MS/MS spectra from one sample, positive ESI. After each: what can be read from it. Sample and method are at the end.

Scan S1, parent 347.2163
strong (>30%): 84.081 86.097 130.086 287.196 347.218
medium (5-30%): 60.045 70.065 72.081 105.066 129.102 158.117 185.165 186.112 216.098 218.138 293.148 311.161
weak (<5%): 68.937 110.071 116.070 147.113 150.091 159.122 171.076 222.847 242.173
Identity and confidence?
Tentative composition C16H31N2O6+. (p = 0.81). Elutes at 0.6 min.
Fragment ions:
347.218 C16H31N2O6+ (precursor)
287.196 C14H27N2O4+ (C2H4O2 lost)
218.138 C10H20NO4+ (C6H11NO2 lost)
186.112 C9H16NO3+ (C7H15NO3 lost)
185.165 C10H21N2O+ (C6H10O5 lost)
158.117 C8H16NO2+ (C8H15NO4 lost)
130.086 C6H12NO2+
129.102 C6H13N2O+
116.070 C5H10NO2+
105.066 C3H9N2O2+
86.097 C5H12N+
84.081 C5H10N+
72.081 C4H10N+
70.065 C4H8N+
60.045 C2H6NO+

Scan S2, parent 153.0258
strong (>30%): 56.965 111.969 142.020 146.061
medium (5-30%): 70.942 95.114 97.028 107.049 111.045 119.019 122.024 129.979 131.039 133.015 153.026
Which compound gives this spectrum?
Small ions: 107.049 C7H7O+. Elutes at 1.6 min.

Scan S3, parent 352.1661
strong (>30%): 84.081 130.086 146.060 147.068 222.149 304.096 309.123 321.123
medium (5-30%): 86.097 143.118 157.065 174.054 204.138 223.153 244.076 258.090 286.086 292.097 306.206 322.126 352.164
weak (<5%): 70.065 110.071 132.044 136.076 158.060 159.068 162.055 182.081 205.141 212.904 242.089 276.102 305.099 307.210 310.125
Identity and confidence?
Small ions: 143.118 C7H15N2O+, 86.097 C5H12N+, 84.081 C5H10N+. Possible markers: 84.081 (lysine or pipecolate immonium). Tentative formulas, best first: C20H22N3O3+, score 0.09. Elutes at 2.3 min.

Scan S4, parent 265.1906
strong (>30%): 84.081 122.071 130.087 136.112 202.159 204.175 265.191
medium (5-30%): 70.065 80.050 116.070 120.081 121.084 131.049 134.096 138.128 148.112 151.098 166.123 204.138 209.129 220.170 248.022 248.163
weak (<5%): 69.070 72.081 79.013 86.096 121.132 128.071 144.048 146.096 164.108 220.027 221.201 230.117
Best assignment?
Tentative composition C15H25N2O2+. (p = 0.79). Elutes at 2.3 min.
Fragment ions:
265.191 C15H25N2O2+ (precursor)
248.163 C15H22NO2+ (NH3 lost)
221.201 C14H25N2+ (CO2 lost)
220.170 C14H22NO+ (CH3NO lost)
209.129 C11H17N2O2+ (C4H8 lost)
204.175 C14H22N+ (CH3NO2 lost)
204.138 C13H18NO+ (C2H7NO lost)
202.159 C14H20N+ (CH5NO2 lost)
166.123 C10H16NO+ (C5H9NO lost)
148.112 C10H14N+ (C5H11NO2 lost)
146.096 C10H12N+ (C5H13NO2 lost)
138.128 C9H16N+ (C6H9NO2 lost)
136.112 C9H14N+ (C6H11NO2 lost)
134.096 C9H12N+ (C6H13NO2 lost)
131.049 C9H7O+ (C6H18N2O lost)
130.087 C6H12NO2+ (C9H13N lost)
120.081 C8H10N+ (C7H15NO2 lost)
116.070 C5H10NO2+ (C10H15N lost)
84.081 C5H10N+ (C10H15NO2 lost)
80.050 C5H6N+ (C10H19NO2 lost)
72.081 C4H10N+ (C11H15NO2 lost)
70.065 C4H8N+ (C11H17NO2 lost)
69.070 C5H9+ (C10H16N2O2 lost)

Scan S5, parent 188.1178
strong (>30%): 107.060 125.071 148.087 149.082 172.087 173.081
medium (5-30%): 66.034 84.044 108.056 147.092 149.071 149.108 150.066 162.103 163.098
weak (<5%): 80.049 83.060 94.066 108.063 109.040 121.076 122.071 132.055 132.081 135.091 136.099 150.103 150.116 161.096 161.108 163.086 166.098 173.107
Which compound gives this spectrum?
Tentative composition C11H14N3+. This scan alone may not settle the call. (p = 0.79). Elutes at 11.7 min.
Fragment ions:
172.087 C10H10N3+ (CH4 lost)
162.103 C9H12N3+ (C2H2 lost)
149.108 C9H13N2+ (C2HN lost)
148.087 C8H10N3+ (C3H4 lost)
147.092 C9H11N2+ (C2H3N lost)
132.055 C7H6N3+ (C4H8 lost)
121.076 C7H9N2+ (C4H5N lost)
108.056 C5H6N3+ (C6H8 lost)
107.060 C6H7N2+ (C5H7N lost)
66.034 C4H4N+ (C7H10N2 lost)

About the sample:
Organism: Mus musculus
Mass spectrometer: Q Exactive
Study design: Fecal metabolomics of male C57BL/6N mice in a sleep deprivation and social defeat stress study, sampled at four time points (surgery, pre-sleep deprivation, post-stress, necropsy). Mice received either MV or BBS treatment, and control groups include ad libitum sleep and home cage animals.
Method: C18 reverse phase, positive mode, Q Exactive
Sleep: sleep deprivation
Strain: C57BL/6N
Latitude and longitude as deposited: 42.06 N, 87.67 W
Treatment: BBS (control)
Time: post stress
Material: stool
Extract: methanol-water (1:1)
Study: ONR Primary - Stool
Keywords: sleep, GNPS, ONR, Stool, Metabolomics
